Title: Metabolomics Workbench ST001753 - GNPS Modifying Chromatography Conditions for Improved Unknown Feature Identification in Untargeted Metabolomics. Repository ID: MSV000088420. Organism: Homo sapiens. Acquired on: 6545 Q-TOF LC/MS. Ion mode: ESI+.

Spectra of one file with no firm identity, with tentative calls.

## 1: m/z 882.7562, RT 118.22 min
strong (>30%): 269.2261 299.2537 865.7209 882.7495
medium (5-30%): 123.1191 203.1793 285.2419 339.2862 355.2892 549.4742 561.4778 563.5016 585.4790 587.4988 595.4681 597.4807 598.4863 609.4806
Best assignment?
Tentative composition C56H100NO6+. Estimated probability 0.83.
Fragment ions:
- m/z 882.7495 precursor
- m/z 865.7209 C56H97O6+
- m/z 598.4863 C38H64NO4+
- m/z 595.4681 C39H63O4+
- m/z 587.4988 C38H67O4+
- m/z 563.5016 C36H67O4+
- m/z 339.2862 C21H39O3+
- m/z 285.2419 C17H33O3+
- m/z 269.2261 C20H29+
- m/z 203.1793 C15H23+

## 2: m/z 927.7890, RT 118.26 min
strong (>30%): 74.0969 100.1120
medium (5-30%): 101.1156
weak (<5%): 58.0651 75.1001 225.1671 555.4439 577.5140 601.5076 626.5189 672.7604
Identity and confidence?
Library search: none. No formula scored well. Small ions: 100.1120 C6H14N+, 74.0969 C4H12N+.

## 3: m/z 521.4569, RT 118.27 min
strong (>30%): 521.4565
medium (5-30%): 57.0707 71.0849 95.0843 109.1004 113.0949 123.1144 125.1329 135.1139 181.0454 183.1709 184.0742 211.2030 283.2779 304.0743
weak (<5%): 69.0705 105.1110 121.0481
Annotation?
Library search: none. No formula scored well. Small ions: 125.1329 C9H17+, 71.0849 C5H11+, 69.0705 C5H9+, 57.0707 C4H9+.

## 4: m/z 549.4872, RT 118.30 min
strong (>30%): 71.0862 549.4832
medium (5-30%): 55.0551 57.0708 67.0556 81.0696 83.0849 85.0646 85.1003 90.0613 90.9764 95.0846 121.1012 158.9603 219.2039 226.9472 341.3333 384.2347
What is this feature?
The ion is C35H65O4+. A better scan would help confirm this. Estimated probability 0.91.
Fragment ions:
- m/z 549.4832 precursor
- m/z 121.1012 C9H13+
- m/z 95.0846 C7H11+
- m/z 85.1003 C6H13+
- m/z 85.0646 C5H9O+
- m/z 83.0849 C6H11+
- m/z 81.0696 C6H9+
- m/z 71.0862 C5H11+
- m/z 57.0708 C4H9+
- m/z 55.0551 C4H7+

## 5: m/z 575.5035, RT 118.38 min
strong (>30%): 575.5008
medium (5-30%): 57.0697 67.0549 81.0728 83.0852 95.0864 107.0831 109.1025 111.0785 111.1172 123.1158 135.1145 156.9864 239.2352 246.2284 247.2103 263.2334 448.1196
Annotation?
Tentative composition C37H67O4+.

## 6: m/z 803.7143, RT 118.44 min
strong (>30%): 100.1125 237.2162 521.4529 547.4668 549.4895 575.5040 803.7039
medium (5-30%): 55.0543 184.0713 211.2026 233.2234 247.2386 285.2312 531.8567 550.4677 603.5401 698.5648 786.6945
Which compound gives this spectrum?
C51H95O6+; most likely C51H94O6 as [M+H]+. No structure assigned.

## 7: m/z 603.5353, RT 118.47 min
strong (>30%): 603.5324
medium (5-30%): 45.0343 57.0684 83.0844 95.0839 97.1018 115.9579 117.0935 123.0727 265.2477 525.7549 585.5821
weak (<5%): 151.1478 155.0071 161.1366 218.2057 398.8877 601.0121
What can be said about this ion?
Tentative composition C39H71O4+.

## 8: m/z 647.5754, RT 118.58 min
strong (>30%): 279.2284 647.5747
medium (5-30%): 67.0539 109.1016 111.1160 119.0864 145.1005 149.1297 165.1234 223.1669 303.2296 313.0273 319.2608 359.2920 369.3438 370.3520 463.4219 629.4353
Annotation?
Tentative composition C45H75O2+.

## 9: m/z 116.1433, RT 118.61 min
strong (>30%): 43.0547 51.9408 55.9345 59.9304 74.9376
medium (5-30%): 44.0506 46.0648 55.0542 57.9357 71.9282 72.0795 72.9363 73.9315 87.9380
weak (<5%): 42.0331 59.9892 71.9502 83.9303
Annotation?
C7H18N+; most likely C7H17N as [M+H]+. No structure assigned. Much of the strong signal is not assigned to this ion.

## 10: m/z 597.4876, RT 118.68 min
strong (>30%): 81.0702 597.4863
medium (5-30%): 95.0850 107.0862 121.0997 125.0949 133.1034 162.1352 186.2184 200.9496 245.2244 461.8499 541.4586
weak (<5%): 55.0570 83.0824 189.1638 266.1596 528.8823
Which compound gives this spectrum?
Tentative composition C39H65O4+. Estimated probability 0.54.
Fragment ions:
- m/z 597.4863 precursor
- m/z 541.4586 C36H61O3+
- m/z 245.2244 C18H29+
- m/z 189.1638 C14H21+
- m/z 125.0949 C8H13O+
- m/z 121.0997 C9H13+
- m/z 107.0862 C8H11+
- m/z 95.0850 C7H11+
- m/z 81.0702 C6H9+

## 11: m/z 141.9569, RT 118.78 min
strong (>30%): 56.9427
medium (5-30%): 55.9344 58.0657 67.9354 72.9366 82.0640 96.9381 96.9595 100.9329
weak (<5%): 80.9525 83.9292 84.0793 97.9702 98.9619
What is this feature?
Reads as inorganic or metal-containing ion. Estimated probability 0.80.

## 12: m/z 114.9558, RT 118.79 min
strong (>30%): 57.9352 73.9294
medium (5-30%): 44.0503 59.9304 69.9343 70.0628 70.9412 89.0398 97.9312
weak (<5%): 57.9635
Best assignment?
Reads as inorganic or metal-containing ion. Estimated probability 0.80.

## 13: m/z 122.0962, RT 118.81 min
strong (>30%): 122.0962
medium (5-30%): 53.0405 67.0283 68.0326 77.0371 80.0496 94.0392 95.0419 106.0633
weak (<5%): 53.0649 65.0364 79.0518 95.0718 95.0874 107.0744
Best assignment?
Tentative composition C8H12N+. This spectrum alone may not be enough to confirm it.

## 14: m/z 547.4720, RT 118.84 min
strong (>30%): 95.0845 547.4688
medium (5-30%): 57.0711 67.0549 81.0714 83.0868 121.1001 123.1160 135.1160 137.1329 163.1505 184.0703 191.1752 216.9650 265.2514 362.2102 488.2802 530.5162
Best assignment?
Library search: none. No formula scored well. Small ions: 137.1329 C10H17+, 67.0549 C5H7+.

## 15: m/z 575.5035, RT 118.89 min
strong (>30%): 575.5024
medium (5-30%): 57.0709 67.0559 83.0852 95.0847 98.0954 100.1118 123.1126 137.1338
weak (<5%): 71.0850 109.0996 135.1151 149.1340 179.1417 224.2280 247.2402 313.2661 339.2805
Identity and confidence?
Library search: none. No formula scored well. Small ions: 100.1118 C6H14N+, 98.0954 C6H12N+, 83.0852 C6H11+, 71.0850 C5H11+, 57.0709 C4H9+.
